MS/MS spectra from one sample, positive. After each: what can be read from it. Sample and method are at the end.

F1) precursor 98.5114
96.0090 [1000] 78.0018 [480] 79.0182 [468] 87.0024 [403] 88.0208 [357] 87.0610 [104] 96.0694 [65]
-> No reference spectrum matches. No formula scored well. RT = 0.8 min

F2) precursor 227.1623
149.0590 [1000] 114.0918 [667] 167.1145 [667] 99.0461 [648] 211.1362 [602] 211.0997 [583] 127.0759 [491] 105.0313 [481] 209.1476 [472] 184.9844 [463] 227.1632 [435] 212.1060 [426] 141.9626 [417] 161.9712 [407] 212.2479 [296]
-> Ion formula probably C13H23O3+. A better scan would help confirm this. Much of the strong signal is not assigned to this ion. RT = 1.3 min

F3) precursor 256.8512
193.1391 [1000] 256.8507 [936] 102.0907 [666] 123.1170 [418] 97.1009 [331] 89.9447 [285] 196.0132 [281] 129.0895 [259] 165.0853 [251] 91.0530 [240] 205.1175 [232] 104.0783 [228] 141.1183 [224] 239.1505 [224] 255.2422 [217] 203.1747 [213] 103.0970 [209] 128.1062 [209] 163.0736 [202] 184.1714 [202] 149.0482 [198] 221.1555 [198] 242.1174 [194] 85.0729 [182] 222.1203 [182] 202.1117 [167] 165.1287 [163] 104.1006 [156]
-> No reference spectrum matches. No formula scored well. RT = 2.4 min

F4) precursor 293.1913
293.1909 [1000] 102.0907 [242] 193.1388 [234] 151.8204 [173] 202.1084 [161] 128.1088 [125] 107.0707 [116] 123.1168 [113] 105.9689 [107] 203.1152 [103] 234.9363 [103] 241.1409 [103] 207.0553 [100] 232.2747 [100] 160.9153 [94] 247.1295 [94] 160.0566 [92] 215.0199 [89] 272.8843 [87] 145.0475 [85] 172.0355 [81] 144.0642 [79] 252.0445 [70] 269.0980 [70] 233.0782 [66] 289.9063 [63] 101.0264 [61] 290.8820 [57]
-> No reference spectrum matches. No formula scored well. RT = 2.4 min

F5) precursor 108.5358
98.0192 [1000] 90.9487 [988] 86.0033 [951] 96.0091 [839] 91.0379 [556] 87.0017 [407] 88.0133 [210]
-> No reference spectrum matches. No formula scored well. RT = 4.5 min

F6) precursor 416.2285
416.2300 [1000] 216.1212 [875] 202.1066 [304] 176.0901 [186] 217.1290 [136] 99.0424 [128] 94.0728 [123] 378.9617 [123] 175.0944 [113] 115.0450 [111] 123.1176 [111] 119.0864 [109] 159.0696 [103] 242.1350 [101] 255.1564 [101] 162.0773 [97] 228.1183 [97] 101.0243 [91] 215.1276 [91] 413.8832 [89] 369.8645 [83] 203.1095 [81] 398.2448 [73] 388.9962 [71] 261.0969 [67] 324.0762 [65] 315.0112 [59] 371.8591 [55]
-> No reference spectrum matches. No formula scored well. RT = 2.6 min

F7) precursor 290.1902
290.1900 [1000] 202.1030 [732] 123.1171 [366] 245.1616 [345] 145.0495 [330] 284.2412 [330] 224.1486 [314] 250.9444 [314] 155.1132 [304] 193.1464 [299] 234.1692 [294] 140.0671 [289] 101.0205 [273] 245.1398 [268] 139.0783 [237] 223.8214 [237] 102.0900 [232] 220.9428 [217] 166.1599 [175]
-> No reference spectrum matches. No formula scored well. RT = 2.5 min

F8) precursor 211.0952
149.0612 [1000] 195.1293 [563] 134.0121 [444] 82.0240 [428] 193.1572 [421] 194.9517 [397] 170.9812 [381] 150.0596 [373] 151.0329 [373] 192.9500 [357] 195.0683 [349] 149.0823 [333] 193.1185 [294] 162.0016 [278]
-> Ion formula probably C11H15O4+. A better scan would help confirm this. Much of the strong signal is not assigned to this ion. RT = 4.0 min

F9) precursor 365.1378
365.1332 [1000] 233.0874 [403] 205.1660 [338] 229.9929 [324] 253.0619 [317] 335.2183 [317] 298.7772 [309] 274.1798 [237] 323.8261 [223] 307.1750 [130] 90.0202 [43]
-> Ion formula probably C20H22NaO5+. This ion alone may not settle the call. Much of the strong signal is not assigned to this ion. RT = 2.0 min

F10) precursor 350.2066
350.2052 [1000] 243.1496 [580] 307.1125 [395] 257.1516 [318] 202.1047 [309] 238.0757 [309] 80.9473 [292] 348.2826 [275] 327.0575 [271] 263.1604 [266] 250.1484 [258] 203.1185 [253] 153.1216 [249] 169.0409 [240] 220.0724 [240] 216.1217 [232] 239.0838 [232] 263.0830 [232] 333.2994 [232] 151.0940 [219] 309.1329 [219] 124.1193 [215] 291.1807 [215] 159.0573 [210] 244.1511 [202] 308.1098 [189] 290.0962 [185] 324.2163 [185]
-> Ion formula probably C18H28N3O4+. This spectrum alone may not be enough to confirm it. Much of the strong signal is not assigned to this ion. RT = 2.8 min

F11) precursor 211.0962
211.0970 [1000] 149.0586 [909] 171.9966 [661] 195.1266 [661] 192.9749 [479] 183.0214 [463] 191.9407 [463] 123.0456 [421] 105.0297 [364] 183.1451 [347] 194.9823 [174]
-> Ion formula probably C11H15O4+. Much of the strong signal is not assigned to this ion. RT = 4.6 min

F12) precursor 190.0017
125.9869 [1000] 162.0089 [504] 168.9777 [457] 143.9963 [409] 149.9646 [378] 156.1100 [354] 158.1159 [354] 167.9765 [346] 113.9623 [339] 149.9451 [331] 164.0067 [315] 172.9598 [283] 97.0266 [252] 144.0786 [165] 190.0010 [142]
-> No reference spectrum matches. No formula scored well. Losses from the precursor: CH2O2 to 143.9963, CH2O2 + H2O to 125.9869. RT = 1.6 min

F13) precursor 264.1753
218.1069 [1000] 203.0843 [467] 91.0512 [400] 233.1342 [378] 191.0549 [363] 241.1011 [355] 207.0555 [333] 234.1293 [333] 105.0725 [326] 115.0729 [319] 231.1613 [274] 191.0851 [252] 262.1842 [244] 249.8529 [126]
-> Ion C19H22N+, likely [M+H]+ of C19H21N; structure open. Much of the strong signal is not assigned to this ion. RT = 4.1 min

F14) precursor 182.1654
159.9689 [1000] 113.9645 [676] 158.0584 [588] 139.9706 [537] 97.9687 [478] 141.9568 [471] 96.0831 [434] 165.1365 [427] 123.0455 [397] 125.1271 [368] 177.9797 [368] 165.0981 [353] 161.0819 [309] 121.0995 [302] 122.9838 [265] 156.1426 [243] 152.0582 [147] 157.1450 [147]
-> Ion formula probably C10H20N3+. A better scan would help confirm this. Much of the strong signal is not assigned to this ion. RT = 4.4 min

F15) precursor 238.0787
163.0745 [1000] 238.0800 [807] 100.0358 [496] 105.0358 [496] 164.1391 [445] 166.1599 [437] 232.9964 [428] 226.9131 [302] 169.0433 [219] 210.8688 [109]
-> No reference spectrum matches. Candidate ion formulas, none certain: C8H11F3N3O2+ (score 0.20, explains 50%). RT = 2.9 min

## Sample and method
Organism listed for the study: Homo sapiens
Mass spectrometer: maXis
Study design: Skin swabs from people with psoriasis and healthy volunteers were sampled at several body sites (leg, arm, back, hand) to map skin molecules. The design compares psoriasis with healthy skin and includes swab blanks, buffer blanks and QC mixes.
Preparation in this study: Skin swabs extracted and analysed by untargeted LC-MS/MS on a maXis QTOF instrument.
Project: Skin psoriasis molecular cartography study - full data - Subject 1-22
Tags: Skin, Psoriasis
